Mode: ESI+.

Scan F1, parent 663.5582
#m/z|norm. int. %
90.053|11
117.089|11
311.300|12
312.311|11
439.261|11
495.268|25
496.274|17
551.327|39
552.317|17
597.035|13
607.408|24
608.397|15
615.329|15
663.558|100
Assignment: Fragments with one fitting formula: 90.053 C3H8NO2+. RT 431 s.

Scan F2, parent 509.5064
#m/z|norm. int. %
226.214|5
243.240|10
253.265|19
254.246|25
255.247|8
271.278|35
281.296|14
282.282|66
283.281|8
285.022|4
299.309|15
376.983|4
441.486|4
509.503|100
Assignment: Composition C32H65N2O2+; not identified further. A better scan would help confirm this. RT 422 s.

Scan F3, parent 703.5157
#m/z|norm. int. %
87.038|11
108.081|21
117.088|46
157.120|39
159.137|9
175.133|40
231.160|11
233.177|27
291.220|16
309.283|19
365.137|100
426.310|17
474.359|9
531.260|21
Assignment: Fragments with one fitting formula: 108.081 C7H10N+. RT 432 s.

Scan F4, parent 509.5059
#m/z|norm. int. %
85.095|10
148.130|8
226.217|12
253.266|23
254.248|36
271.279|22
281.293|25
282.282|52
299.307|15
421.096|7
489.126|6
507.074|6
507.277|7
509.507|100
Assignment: Composition C32H65N2O2+; not identified further. A better scan would help confirm this. RT 422 s.

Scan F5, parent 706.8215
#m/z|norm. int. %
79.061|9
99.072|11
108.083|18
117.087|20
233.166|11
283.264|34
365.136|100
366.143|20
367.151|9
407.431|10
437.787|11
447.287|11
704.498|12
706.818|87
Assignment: No annotation. RT 408 s.

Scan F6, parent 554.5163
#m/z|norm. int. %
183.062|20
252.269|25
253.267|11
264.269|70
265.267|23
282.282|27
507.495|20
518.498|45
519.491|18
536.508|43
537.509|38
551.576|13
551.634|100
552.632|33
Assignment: Best ion formula, uncertain: C34H68NO4+. RT 417 s.

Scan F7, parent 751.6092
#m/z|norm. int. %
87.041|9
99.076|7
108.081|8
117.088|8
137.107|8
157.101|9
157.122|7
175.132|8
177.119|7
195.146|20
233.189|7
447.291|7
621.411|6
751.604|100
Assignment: Fragments with one fitting formula: 137.107 C8H13N2+, 108.081 C7H10N+. RT 417 s.

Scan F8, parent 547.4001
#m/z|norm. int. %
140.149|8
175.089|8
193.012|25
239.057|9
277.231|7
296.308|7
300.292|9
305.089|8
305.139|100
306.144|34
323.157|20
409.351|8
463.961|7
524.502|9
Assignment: Ion C33H55O6+, likely [M+H]+ of C33H54O6; structure open. Class: Benzene and substituted derivatives. RT 431 s.
Possible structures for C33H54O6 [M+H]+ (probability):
Tris(2-ethylhexyl)trimellitate, CCCCC(CC)COC(=O)c1ccc(C(=O)OCC(CC)CCCC)c(C(=O)OCC(CC)CCCC)c1: 0.44
trioctyl benzene-1,2,4-tricarboxylate, CCCCCCCCOC(=O)c1ccc(C(=O)OCCCCCCCC)c(C(=O)OCCCCCCCC)c1: 0.18
CCCCCC(C)COC(=O)c1ccc(C(=O)OCCC(C)CCCC)c(C(=O)OCCCCC(C)CC)c1: 0.03
not listed: 0.35
Annotated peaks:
193.012 C9H5O5+
305.139 C17H21O5+

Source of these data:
Mass spectrometer: maXis
Run type: blank
Dataset: DrugMetabolism
MassIVE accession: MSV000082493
